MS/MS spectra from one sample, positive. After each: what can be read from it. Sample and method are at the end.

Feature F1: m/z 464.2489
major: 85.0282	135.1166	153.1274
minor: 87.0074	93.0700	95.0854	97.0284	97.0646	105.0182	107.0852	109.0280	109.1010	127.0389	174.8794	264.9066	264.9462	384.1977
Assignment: Ion formula probably C21H38NO10+. Estimated probability 0.79. RT = 5.3 min.
Assigned peaks: 85.0282 C4H5O2+; 87.0074 C3H3O3+; 93.0700 C7H9+; 95.0854 C7H11+; 97.0284 C5H5O2+; 97.0646 C6H9O+; 105.0182 C3H5O4+; 107.0852 C8H11+; 109.0280 C6H5O2+; 109.1010 C8H13+; 127.0389 C6H7O3+; 135.1166 C10H15+; 153.1274 C10H17O+

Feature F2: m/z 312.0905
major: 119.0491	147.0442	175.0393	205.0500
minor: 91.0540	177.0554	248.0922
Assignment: Tentative formulas, best first: C14H18NO5S+ (score 0.64, explains 83%). Top candidate: [M+H]+ of C14H17NO5S. If C14H18NO5S+: assigned ions: 248.0922 C13H14NO4+, 205.0500 C11H9O4+, 177.0554 C10H9O3+, 175.0393 C10H7O3+, 147.0442 C9H7O2+, 119.0491 C8H7O+, 91.0540 C7H7+. RT = 5.4 min

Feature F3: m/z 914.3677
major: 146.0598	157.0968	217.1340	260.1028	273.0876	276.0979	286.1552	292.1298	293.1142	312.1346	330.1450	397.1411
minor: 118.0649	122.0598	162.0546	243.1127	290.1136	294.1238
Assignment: By mass alone: 157.0968 C7H13N2O2+, 122.0598 C7H8NO+, 118.0649 C8H8N+. RT = 5.9 min

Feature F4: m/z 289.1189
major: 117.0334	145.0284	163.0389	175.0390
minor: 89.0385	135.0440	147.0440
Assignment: Likely formula C15H16N2O4 ([M+H]+, ion C15H17N2O4+). Estimated probability 0.86. RT = 5.4 min.
Assigned peaks: 89.0385 C7H5+; 117.0334 C8H5O+; 135.0440 C8H7O2+; 145.0284 C9H5O2+; 147.0440 C9H7O2+; 163.0389 C9H7O3+; 175.0390 C10H7O3+

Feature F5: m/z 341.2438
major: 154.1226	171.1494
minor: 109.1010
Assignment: Likely formula C18H32N2O4 ([M+H]+, ion C18H33N2O4+). Estimated probability 0.84. RT = 5.7 min.
Assigned peaks: 109.1010 C8H13+; 154.1226 C9H16NO+; 171.1494 C9H19N2O+

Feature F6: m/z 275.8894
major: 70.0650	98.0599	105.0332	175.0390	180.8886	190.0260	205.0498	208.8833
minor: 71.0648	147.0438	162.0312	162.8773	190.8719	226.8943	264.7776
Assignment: By mass alone: 70.0650 C4H8N+. RT = 5.9 min

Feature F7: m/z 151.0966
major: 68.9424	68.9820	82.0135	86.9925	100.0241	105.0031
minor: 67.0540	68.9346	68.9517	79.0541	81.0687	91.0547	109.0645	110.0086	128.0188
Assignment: Likely formula C6H14O4 ([M+H]+, ion C6H15O4+). Much of the strong signal is not assigned to this ion. RT = 5.9 min

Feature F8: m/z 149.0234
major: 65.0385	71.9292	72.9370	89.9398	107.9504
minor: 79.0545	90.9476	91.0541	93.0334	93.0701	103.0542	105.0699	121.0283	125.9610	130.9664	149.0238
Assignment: Reads as inorganic or metal-containing ion. Estimated probability 0.80. RT = 5.6 min

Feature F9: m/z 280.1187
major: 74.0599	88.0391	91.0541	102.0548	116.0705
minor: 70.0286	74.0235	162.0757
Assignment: Tentatively 4-ethoxy-4-oxo-2-[(2-phenylacetyl)amino]butanoic acid, CCOC(=O)CC(NC(=O)Cc1ccccc1)C(=O)O or a related isomer (C14H17NO5, [M+H]+). Class: Carboxylic acids and derivatives. Estimated probability 0.50. RT = 5.9 min.
Chance of each structure for C14H17NO5 [M+H]+: 4-ethoxy-4-oxo-2-[(2-phenylacetyl)amino]butanoic acid, CCOC(=O)CC(NC(=O)Cc1ccccc1)C(=O)O, p=28%; not listed, p=72%
Assigned peaks: 70.0286 C3H4NO+; 74.0235 C2H4NO2+; 74.0599 C3H8NO+; 88.0391 C3H6NO2+; 91.0541 C7H7+; 102.0548 C4H8NO2+; 116.0705 C5H10NO2+; 162.0757 C6H12NO4+

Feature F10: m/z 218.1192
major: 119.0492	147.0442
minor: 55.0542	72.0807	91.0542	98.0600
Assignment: By mass alone: 98.0600 C5H8NO+, 72.0807 C4H10N+, 55.0542 C4H7+. RT = 5.9 min

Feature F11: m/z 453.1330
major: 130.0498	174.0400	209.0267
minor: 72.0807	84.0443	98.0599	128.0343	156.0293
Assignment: Tentative formulas, best first: C20H25N2O8S+ (score 0.68, explains 93%). Top candidate: [M+H]+ of C20H24N2O8S. If C20H25N2O8S+: peaks explained: 209.0267 C10H9O3S+, 174.0400 C6H8NO5+, 156.0293 C6H6NO4+, 130.0498 C5H8NO3+, 128.0343 C5H6NO3+, 98.0599 C5H8NO+, 84.0443 C4H6NO+, 72.0807 C4H10N+. RT = 5.4 min

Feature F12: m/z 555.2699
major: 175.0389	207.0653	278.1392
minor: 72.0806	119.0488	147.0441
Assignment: By mass alone: 72.0806 C4H10N+. Tentative formulas, best first: C30H39N2O8+ (score 0.32, explains 88%). RT = 6.0 min

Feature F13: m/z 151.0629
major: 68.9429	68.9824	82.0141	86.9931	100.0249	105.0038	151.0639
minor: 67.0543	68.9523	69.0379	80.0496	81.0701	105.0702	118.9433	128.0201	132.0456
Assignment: By mass alone: 81.0701 C6H9+, 80.0496 C5H6N+. RT = 5.3 min

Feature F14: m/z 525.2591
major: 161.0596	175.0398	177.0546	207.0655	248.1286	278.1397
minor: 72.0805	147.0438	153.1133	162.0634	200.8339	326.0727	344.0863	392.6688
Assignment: By mass alone: 153.1133 C7H13N4+, 72.0805 C4H10N+. RT = 6.0 min

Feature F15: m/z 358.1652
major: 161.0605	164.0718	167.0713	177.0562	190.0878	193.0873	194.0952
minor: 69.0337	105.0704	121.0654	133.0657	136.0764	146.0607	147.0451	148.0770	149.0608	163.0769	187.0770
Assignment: Ion formula probably C20H24NO5+. This scan alone may not settle the call. RT = 5.4 min

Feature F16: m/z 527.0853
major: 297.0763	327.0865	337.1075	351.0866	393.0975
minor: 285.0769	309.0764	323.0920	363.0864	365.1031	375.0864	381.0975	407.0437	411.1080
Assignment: Likely formula C22H22O13S ([M+H]+, ion C22H23O13S+). Class: Flavonoids. Estimated probability 0.76. RT = 5.8 min.
Chance of each structure for C22H22O13S [M+H]+: COc1ccc(-c2cc(=O)c3c(O)c(C4OC(CO)C(O)C(O)C4OS(=O)(=O)O)c(O)cc3o2)cc1, p=19%; not listed, p=81%
Assigned peaks: 297.0763 C17H13O5+; 309.0764 C18H13O5+; 323.0920 C19H15O5+; 327.0865 C18H15O6+; 337.1075 C20H17O5+; 351.0866 C20H15O6+; 363.0864 C21H15O6+; 365.1031 C21H17O6+; 381.0975 C21H17O7+; 407.0437 C18H15O9S+

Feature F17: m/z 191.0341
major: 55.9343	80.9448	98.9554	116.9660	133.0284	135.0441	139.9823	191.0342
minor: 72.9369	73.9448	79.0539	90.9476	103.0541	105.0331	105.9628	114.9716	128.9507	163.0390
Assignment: Likely formula C10H6O4 ([M+H]+, ion C10H7O4+). Much of the strong signal is not assigned to this ion. RT = 6.0 min

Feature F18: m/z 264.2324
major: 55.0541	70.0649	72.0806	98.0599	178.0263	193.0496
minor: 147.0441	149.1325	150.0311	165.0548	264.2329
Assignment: Ion formula C17H30NO+; adduct and structure open. This scan alone may not settle the call. Much of the strong signal is not assigned to this ion. RT = 5.6 min

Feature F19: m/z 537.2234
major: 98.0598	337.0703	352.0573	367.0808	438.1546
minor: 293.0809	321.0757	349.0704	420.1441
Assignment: Ion formula probably C29H33N2O8+. Estimated probability 0.51. RT = 5.8 min.
Assigned peaks: 98.0598 C5H8NO+; 293.0809 C18H13O4+; 321.0757 C19H13O5+; 337.0703 C19H13O6+; 349.0704 C20H13O6+; 352.0573 C19H12O7+•; 367.0808 C20H15O7+; 420.1441 C24H22NO6+; 438.1546 C24H24NO7+ (loss of C5H9NO)

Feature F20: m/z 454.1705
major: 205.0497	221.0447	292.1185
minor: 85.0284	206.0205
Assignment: Ion formula probably C21H28NO10+. Estimated probability 0.78. RT = 5.3 min.
Assigned peaks: 85.0284 C4H5O2+; 205.0497 C11H9O4+; 221.0447 C11H9O5+; 292.1185 C15H18NO5+

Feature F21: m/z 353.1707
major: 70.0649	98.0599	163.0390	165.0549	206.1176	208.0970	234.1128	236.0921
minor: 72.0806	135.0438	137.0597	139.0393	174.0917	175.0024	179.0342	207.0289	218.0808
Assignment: Ion formula probably C17H25N2O6+. Estimated probability 0.59. RT = 5.3 min.
Assigned peaks: 70.0649 C4H8N+; 72.0806 C4H10N+; 98.0599 C5H8NO+; 135.0438 C8H7O2+; 137.0597 C8H9O2+; 139.0393 C7H7O3+; 163.0390 C9H7O3+; 165.0549 C9H9O3+; 174.0917 C11H12NO+; 179.0342 C9H7O4+; 206.1176 C12H16NO2+; 207.0289 C10H7O5+; 208.0970 C11H14NO3+; 218.0808 C12H12NO3+; 234.1128 C13H16NO3+; 236.0921 C12H14NO4+

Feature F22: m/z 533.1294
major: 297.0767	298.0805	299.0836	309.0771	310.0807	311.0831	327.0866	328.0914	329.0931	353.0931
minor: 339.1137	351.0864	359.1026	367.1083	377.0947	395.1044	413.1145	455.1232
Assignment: Ion formula C25H25O13+; adduct and structure open. This scan alone may not settle the call. RT = 5.4 min

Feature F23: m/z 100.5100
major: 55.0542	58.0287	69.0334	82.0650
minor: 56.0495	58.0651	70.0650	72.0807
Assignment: Not annotated. RT = 6.1 min

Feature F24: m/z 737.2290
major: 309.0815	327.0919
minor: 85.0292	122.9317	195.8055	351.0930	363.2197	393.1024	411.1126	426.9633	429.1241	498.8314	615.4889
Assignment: Ion formula probably C34H41O18+. Class: Flavonoids. Estimated probability 0.85. RT = 5.6 min.
Assigned peaks: 85.0292 C4H5O2+; 309.0815 C11H17O10+; 327.0919 C11H19O11+; 351.0930 C13H19O11+; 393.1024 C15H21O12+; 411.1126 C15H23O13+; 426.9633 C11H7O18+; 429.1241 C15H25O14+

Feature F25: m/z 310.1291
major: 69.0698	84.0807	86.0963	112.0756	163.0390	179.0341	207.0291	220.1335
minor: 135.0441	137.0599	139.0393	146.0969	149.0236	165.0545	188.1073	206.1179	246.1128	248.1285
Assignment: Likely formula C15H19NO6 ([M+H]+, ion C15H20NO6+). Estimated probability 0.84. RT = 5.4 min.
Assigned peaks: 69.0698 C5H9+; 84.0807 C5H10N+; 86.0963 C5H12N+; 112.0756 C6H10NO+; 135.0441 C8H7O2+; 137.0599 C8H9O2+; 139.0393 C7H7O3+; 146.0969 C10H12N+; 149.0236 C8H5O3+; 163.0390 C9H7O3+; 165.0545 C9H9O3+; 179.0341 C9H7O4+; 188.1073 C12H14NO+; 206.1179 C12H16NO2+; 207.0291 C10H7O5+; 220.1335 C13H18NO2+ (loss of C2H2O4); 246.1128 C14H16NO3+ (loss of CH2O2 + H2O); 248.1285 C14H18NO3+ (loss of CH2O3)

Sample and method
Organism: Piper
Mass spectrometer: Orbitrap ID-X
Preparation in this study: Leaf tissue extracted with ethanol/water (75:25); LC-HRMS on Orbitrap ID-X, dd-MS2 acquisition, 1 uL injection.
Run details: material: leaf; method: LC-HRMS Orbitrap ID-X, dd-MS2, 1 uL injection; extract: ethanol/water 75:25
Study: Piper Plants LC-HRMS Screening
Tags: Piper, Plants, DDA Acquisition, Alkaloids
